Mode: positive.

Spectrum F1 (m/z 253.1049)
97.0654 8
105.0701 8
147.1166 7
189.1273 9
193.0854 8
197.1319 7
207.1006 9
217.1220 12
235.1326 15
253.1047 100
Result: Ion formula probably C11H18NaO5+. Another ion of the same compound would help confirm this. Eluted at 3.0 min.
Annotated peaks: 253.1047: precursor; 193.0854: C11H13O3+ loss of H5NaO2; 105.0701: C8H9+ loss of C3H9NaO5; 97.0654: C6H9O+ loss of C5H9NaO4

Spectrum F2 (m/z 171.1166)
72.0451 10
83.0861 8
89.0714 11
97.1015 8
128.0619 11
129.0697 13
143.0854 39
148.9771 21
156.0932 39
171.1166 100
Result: Ion formula C13H15+; adduct and structure open. This scan alone may not settle the call. Eluted at 3.5 min.
Annotated peaks: 171.1166: precursor; 156.0932: C12H12+•; 143.0854: C11H11+ loss of C2H4; 129.0697: C10H9+ loss of C3H6; 128.0619: C10H8+•; 83.0861: C6H11+ loss of C7H4

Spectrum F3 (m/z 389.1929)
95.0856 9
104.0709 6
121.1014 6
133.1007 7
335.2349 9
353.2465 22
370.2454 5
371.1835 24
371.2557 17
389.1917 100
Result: Ion C20H30NaO6+, likely [M+Na]+ of C20H30O6; structure open. Eluted at 3.8 min.
Annotated peaks: 389.1917: precursor; 371.1835: C20H28NaO5+ loss of H2O; 133.1007: C10H13+; 121.1014: C9H13+; 95.0856: C7H11+

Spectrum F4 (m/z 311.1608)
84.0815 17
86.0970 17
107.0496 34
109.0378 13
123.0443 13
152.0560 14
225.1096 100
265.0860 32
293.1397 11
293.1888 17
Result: Low-mass fragments fit 123.0443 C7H7O2+, 107.0496 C7H7O+, 86.0970 C5H12N+. Often a marker: 86.0970 (leucine or isoleucine immonium); isomers are possible. Formula: undetermined. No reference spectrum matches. Eluted at 2.8 min.

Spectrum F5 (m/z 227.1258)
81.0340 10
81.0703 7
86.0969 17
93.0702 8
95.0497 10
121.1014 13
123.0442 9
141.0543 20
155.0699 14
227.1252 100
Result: Low-mass fragments fit 141.0543 C7H9O3+, 86.0969 C5H12N+. Often a marker: 86.0969 (leucine or isoleucine immonium); isomers are possible. Formula: undetermined. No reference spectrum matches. Eluted at 2.9 min.

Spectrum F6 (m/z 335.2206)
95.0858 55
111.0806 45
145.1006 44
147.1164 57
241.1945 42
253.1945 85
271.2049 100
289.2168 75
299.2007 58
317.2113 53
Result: Ion formula C20H31O4+; adduct and structure open. Eluted at 3.6 min.
Structure candidates for C20H30O4 [M+H]+, most likely first: C=CC1(C)CC(O)C2(CCC3C(C)(C(=O)O)CCCC3(C)C2=O)C1: 10%; not listed: 90%
Annotated peaks: 317.2113: C20H29O3+ loss of H2O; 299.2007: C20H27O2+ loss of 2 H2O; 289.2168: C19H29O2+ loss of CH2O2; 253.1945: C19H25+ loss of CH6O4; 241.1945: C18H25+ loss of C2H6O4; 147.1164: C11H15+ loss of C9H16O4; 145.1006: C11H13+ loss of C9H18O4; 111.0806: C7H11O+; 95.0858: C7H11+

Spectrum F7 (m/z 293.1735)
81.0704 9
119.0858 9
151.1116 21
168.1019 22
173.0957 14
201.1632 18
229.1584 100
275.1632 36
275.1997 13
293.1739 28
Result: Ion formula probably C17H25O4+. Eluted at 3.7 min.
Annotated peaks: 293.1739: precursor; 229.1584: C16H21O+ loss of CH2O2 + H2O; 201.1632: C15H21+ loss of C2H4O4; 173.0957: C12H13O+ loss of C5H12O3; 151.1116: C10H15O+ loss of C7H10O3; 119.0858: C9H11+ loss of C8H14O4; 81.0704: C6H9+

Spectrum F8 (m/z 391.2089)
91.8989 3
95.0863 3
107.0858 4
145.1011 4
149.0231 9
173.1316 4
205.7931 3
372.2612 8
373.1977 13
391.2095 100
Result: Ion C20H32NaO6+, likely [M+Na]+ of C20H32O6; structure open. Eluted at 3.7 min.
Annotated peaks: 391.2095: precursor; 373.1977: C20H30NaO5+ loss of H2O; 149.0231: C8H5O3+; 145.1011: C11H13+; 107.0858: C8H11+; 95.0863: C7H11+

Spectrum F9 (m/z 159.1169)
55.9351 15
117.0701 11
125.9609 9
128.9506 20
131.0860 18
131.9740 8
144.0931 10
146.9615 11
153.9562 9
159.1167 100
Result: Ion formula probably C12H15+. May be an in-source fragment. Eluted at 3.0 min.

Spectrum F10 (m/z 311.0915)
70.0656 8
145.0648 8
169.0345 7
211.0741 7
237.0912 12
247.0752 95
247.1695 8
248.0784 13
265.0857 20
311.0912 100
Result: Ion formula C18H15O5+; adduct and structure open. This scan alone may not settle the call. Eluted at 3.2 min.
Annotated peaks: 311.0912: precursor; 265.0857: C17H13O3+ loss of CH2O2; 247.0752: C17H11O2+ loss of CH2O2 + H2O; 237.0912: C16H13O2+ loss of C2H2O3; 145.0648: C10H9O+ loss of C8H6O4

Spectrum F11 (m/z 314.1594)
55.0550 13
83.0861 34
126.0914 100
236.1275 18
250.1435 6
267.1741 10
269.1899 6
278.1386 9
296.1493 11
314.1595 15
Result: Ion formula C15H24NO6+; adduct and structure open. This scan alone may not settle the call. Eluted at 3.3 min.
Annotated peaks: 314.1595: precursor; 296.1493: C15H22NO5+ loss of H2O; 278.1386: C15H20NO4+ loss of 2 H2O; 250.1435: C14H20NO3+ loss of CH2O2 + H2O; 236.1275: C13H18NO3+ loss of C2H6O3; 126.0914: C7H12NO+ loss of C8H12O5; 83.0861: C6H11+; 55.0550: C4H7+

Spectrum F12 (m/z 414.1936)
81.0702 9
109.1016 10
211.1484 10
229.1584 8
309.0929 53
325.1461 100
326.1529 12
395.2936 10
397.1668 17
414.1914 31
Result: Neutral losses: NH3 to 397.1668. Candidate ion formulas, none certain: C23H29ClN3O2+ (score 0.59, explains 72%). Top candidate: [M+H]+ of C23H28ClN3O2. Under C23H29ClN3O2+: assigned ions: 397.1668 C23H26ClN2O2+, 325.1461 C20H22ClN2+, 229.1584 C16H21O+, 211.1484 C16H19+, 109.1016 C8H13+, 81.0702 C6H9+. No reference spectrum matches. Eluted at 3.5 min.

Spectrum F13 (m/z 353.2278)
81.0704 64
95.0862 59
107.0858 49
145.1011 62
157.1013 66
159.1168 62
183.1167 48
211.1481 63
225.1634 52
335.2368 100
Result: Low-mass fragments fit 159.1168 C12H15+, 157.1013 C12H13+, 145.1011 C11H13+, 107.0858 C8H11+, 81.0704 C6H9+. Formula: undetermined. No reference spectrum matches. Eluted at 3.6 min.

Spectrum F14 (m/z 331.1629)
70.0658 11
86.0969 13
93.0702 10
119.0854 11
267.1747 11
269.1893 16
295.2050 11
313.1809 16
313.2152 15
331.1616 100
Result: Ion formula C16H24N2NaO4+; adduct and structure open. Another ion of the same compound would help confirm this. Eluted at 2.9 min.

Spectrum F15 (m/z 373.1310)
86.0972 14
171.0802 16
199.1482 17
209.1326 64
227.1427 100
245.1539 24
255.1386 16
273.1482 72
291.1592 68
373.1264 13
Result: Formula: undetermined. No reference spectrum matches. Eluted at 3.0 min.

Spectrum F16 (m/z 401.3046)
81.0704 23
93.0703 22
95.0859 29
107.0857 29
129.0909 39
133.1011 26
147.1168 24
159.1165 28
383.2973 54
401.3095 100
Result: Low-mass fragments fit 159.1165 C12H15+, 147.1168 C11H15+, 133.1011 C10H13+, 129.0909 C7H13O2+, 107.0857 C8H11+, 95.0859 C7H11+, 93.0703 C7H9+, 81.0704 C6H9+. Formula: undetermined. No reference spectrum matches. Eluted at 3.8 min.

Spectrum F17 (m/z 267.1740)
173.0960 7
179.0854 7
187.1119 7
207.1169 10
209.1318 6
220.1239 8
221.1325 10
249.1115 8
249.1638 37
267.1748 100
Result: Neutral losses: H2O to 249.1638, C2H6O to 221.1325. Formula: undetermined. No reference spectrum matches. Eluted at 2.9 min.

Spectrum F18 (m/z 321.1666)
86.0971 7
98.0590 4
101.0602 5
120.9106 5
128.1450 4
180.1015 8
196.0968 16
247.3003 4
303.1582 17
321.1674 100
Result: Low-mass fragments fit 101.0602 C5H9O2+. Formula: undetermined. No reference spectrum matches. Eluted at 2.8 min.

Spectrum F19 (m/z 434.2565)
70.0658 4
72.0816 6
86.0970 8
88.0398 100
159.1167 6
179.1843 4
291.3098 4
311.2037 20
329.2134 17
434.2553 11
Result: Low-mass fragments fit 159.1167 C12H15+, 88.0398 C3H6NO2+, 86.0970 C5H12N+. Candidate ion formulas, none certain: C21H40NO6S+ (score 0.30, explains 50%). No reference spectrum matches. Eluted at 3.1 min.

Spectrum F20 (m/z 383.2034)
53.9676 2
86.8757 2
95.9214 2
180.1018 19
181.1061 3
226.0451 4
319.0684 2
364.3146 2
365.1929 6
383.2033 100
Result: Ion formula probably C18H32NaO7+. This scan alone may not settle the call. Eluted at 3.3 min.

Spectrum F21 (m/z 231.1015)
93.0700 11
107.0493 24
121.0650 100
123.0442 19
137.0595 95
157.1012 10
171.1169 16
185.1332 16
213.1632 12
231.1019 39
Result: [M+H]+ of C14H14O3, probably Dihydroresveratrol, Oc1ccc(CCc2cc(O)cc(O)c2)cc1. Likely class: Stilbenes. Eluted at 3.7 min.
Structure candidates for C14H14O3 [M+H]+, most likely first: Dihydroresveratrol, Oc1ccc(CCc2cc(O)cc(O)c2)cc1: 89%; not listed: 11%
Annotated peaks: 231.1019: precursor; 157.1012: C12H13+ loss of C2H2O3; 137.0595: C8H9O2+ loss of C6H6O; 123.0442: C7H7O2+ loss of C7H8O; 121.0650: C8H9O+ loss of C6H6O2; 107.0493: C7H7O+ hydroxybenzyl; 93.0700: C7H9+ loss of C7H6O3

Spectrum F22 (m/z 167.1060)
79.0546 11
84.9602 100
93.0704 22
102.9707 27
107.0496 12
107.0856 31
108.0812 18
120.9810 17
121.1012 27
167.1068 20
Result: Ion formula C10H15O2+; adduct and structure open. Eluted at 3.9 min.

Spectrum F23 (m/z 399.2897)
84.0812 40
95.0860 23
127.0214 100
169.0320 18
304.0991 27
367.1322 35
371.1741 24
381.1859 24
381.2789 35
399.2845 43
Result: Neutral losses: H2O to 381.2789. Low-mass fragments fit 95.0860 C7H11+, 84.0812 C5H10N+. Often a marker: 84.0812 (lysine or pipecolate immonium); isomers are possible. Formula: undetermined. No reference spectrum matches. Eluted at 3.2 min.

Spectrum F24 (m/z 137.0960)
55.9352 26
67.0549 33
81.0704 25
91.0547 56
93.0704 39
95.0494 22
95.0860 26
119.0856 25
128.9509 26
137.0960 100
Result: Ion C9H13O+, likely [M+H]+ of C9H12O; structure open. Eluted at 3.4 min.
Annotated peaks: 137.0960: precursor; 119.0856: C9H11+ loss of H2O; 95.0860: C7H11+ loss of C2H2O; 95.0494: C6H7O+ loss of C3H6; 93.0704: C7H9+ loss of C2H4O; 91.0547: C7H7+ loss of C2H6O; 81.0704: C6H9+ loss of C3H4O; 67.0549: C5H7+ loss of C4H6O

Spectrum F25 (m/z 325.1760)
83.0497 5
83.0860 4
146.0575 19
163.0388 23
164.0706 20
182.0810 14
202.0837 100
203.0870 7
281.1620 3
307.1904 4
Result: Ion formula probably C19H26NaO3+. Another ion of the same compound would help confirm this. Some main peaks are unassigned, so the spectrum may be mixed. Eluted at 3.1 min.

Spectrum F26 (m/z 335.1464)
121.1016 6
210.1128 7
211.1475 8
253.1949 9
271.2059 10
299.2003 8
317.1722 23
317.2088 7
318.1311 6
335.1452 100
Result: Low-mass fragments fit 121.1016 C9H13+. Formula: undetermined. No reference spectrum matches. Eluted at 3.3 min.

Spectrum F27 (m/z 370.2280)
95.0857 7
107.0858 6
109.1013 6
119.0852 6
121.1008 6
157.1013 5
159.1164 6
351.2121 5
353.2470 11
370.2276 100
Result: Low-mass fragments fit 157.1013 C12H13+, 121.1008 C9H13+, 119.0852 C9H11+, 109.1013 C8H13+, 107.0858 C8H11+, 95.0857 C7H11+. Formula: undetermined. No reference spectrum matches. Eluted at 3.5 min.

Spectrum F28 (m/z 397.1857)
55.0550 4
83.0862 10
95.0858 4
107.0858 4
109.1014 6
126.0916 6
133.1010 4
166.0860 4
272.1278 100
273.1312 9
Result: Low-mass fragments fit 126.0916 C7H12NO+, 109.1014 C8H13+, 83.0862 C6H11+. Formula: undetermined. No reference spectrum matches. Eluted at 3.8 min.

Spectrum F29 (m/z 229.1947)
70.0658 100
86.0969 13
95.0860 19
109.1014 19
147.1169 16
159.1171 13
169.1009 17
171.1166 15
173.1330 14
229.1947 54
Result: Neutral losses: C4H8 to 173.1330. Low-mass fragments fit 173.1330 C13H17+, 171.1166 C13H15+, 159.1171 C12H15+, 147.1169 C11H15+, 109.1014 C8H13+, 95.0860 C7H11+. Formula: undetermined. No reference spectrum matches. Eluted at 3.3 min.

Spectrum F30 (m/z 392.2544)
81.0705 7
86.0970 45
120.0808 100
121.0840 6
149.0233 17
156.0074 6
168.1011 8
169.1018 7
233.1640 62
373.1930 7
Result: Tentatively Leu-Phe-Ile, CCC(C)C(NC(=O)C(Cc1ccccc1)NC(=O)C(N)CC(C)C)C(=O)O or a related isomer (C21H33N3O4, [M+H]+). This scan alone may not settle the call. Eluted at 3.5 min.
Structure candidates for C21H33N3O4 [M+H]+, most likely first: Ile-Phe-Ile, CCC(C)C(N)C(=O)NC(Cc1ccccc1)C(=O)NC(C(=O)O)C(C)CC: 8%; Leu-Phe-Ile, CCC(C)C(NC(=O)C(Cc1ccccc1)NC(=O)C(N)CC(C)C)C(=O)O: 6%; Leu-Phe-Leu, CC(C)CC(N)C(=O)NC(Cc1ccccc1)C(=O)NC(CC(C)C)C(=O)O: 5%; Ile-Phe-Leu, CCC(C)C(N)C(=O)NC(Cc1ccccc1)C(=O)NC(CC(C)C)C(=O)O: 3%; not listed: 78%
Annotated peaks: 169.1018: C13H13+; 168.1011: C9H14NO2+; 149.0233: C8H5O3+; 120.0808: C8H10N+; 86.0970: C5H12N+; 81.0705: C6H9+

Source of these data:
Sample origin: Rattus norvegicus
Instrument: Q Exactive
Strain: Sprague Dawley
Method: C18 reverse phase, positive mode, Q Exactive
Latitude and longitude as deposited: 42.06 N, 87.67 W
Material: feces
Extract: methanol-water methanol-water (1:1)
Time: time point 2
Treatment: control diet
Title: ONR Primary - Stool and Plasma
Accession: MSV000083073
